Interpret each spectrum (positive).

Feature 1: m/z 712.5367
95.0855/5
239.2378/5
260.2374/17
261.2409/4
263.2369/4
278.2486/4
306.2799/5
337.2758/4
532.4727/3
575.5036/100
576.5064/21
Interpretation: Tentatively the lipid HexCer 34:3;O3 (C40H73NO9, [M+H]+). Confidence 0.68. RT = 556 s.
Peaks: 575.5036: C37H67O4+ | 306.2799: C20H36NO+ | 263.2369: C18H31O+ | 260.2374: C18H30N+ | 95.0855: C7H11+

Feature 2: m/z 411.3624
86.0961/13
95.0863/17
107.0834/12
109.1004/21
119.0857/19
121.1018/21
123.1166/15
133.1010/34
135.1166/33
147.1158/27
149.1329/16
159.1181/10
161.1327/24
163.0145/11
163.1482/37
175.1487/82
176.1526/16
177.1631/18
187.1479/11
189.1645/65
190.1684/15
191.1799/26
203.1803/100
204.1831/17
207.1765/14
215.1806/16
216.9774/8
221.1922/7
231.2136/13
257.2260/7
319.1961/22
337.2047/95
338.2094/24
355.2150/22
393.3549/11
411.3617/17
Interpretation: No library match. Formula: undetermined. By mass alone: 163.1482 C12H19+, 161.1327 C12H17+, 149.1329 C11H17+, 135.1166 C10H15+, 133.1010 C10H13+, 123.1166 C9H15+, 119.0857 C9H11+, 86.0961 C5H12N+. RT = 505 s

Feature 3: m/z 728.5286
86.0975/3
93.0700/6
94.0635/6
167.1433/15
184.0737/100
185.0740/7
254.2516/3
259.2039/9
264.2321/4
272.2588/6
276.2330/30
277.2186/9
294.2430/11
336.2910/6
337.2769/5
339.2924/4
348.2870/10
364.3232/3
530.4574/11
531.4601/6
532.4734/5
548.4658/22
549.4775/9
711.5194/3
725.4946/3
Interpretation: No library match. Formula: undetermined. Neutral losses: C6H12O6 to 548.4658. By mass alone: 167.1433 C11H19O+, 93.0700 C7H9+. RT = 526 s

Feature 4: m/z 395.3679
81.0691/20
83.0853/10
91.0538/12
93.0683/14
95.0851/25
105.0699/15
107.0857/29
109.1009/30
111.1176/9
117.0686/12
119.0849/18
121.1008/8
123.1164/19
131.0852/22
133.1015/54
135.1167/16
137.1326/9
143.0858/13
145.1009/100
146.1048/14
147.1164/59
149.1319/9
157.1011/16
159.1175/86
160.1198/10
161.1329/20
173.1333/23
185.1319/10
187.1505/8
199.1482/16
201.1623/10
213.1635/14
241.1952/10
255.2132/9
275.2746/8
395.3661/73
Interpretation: Best ion formula, uncertain: C29H47+. Likely class: Steroids and steroid derivatives. Confidence 0.88. RT = 569 s.
Possible structures (probability): 19% Ikshusterol, CCC(CCC(C)C1CCC2C3C(O)C=C4CC(O)CCC4(C)C3CCC12C)C(C)C as [M+H-2H2O]+ | 4% Stigmast-4-ene-3,6-diol, CCC(CCC(C)C1CCC2C3CC(O)C4=CC(O)CCC4(C)C3CCC12C)C(C)C as [M+H-2H2O]+ | 4% CCC(CCC(C)C1CCC2C3C=CC4=CC=CCC4(C)C3CCC12C)C(C)C as [M+H]+ | 73% something else
Peaks: 395.3661: precursor | 241.1952: C18H25+ | 213.1635: C16H21+ | 199.1482: C15H19+ | 185.1319: C14H17+ | 173.1333: C13H17+ | 161.1329: C12H17+ | 159.1175: C12H15+ | 157.1011: C12H13+ | 149.1319: C11H17+ | 147.1164: C11H15+ | 145.1009: C11H13+ | 143.0858: C11H11+ | 137.1326: C10H17+ | 135.1167: C10H15+ | 133.1015: C10H13+ | 131.0852: C10H11+ | 123.1164: C9H15+ | 121.1008: C9H13+ | 119.0849: C9H11+ | 111.1176: C8H15+ | 109.1009: C8H13+ | 107.0857: C8H11+ | 105.0699: C8H9+ | 95.0851: C7H11+ | 91.0538: C7H7+ | 83.0853: C6H11+ | 81.0691: C6H9+

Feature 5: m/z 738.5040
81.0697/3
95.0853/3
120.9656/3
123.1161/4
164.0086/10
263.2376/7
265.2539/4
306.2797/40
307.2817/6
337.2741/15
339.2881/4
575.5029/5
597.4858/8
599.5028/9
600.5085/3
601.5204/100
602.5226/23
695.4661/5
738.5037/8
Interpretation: Ion C39H74NNaO8P+, likely [M+Na]+ of C39H74NO8P; structure open. Likely class: Glycerophospholipids. Confidence 0.84. RT = 546 s.
Peaks: 738.5037: precursor | 575.5029: C37H67O4+ | 337.2741: C21H37O3+ | 306.2797: C20H36NO+ | 263.2376: C18H31O+ | 164.0086: C2H8NNaO4P+ | 123.1161: C9H15+

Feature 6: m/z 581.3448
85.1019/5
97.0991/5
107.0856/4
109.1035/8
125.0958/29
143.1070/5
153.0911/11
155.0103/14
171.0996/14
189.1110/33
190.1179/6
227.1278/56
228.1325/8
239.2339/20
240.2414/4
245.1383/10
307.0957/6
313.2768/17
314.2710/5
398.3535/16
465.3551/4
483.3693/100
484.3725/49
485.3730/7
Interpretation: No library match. Formula: undetermined. By mass alone: 153.0911 C9H13O2+, 125.0958 C8H13O+. RT = 477 s

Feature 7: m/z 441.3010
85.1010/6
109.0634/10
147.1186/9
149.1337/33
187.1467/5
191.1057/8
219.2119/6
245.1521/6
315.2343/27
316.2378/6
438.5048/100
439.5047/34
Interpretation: Best ion formula, uncertain: C28H41O4+. This ion alone may not settle the call. Much of the strong signal is not assigned to this ion. RT = 522 s

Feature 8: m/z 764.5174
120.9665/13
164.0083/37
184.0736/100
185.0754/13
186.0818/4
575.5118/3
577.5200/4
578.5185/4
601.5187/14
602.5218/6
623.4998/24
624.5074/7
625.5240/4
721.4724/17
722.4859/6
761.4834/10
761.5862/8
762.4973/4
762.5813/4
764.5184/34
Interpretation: Best ion formula, uncertain: C41H76NNaO8P+. Likely class: Glycerophospholipids. Confidence 0.58. RT = 527 s.
Peaks: 764.5184: precursor | 624.5074: C35H72NNaO4P+ | 623.4998: C39H68NaO4+ | 601.5187: C39H69O4+ | 577.5200: C37H69O4+ | 164.0083: C2H8NNaO4P+

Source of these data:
Source given for the study: food metagenome
Acquired on: maXis
Preparation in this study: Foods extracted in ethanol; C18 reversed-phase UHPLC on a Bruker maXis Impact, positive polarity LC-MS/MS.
Sample metadata: extract: ethanol; material: food; dose: 10x dilution; method: C18 RP-UHPLC, positive mode, maXis Impact
Title: FOOD Project - Plate 1
Tags: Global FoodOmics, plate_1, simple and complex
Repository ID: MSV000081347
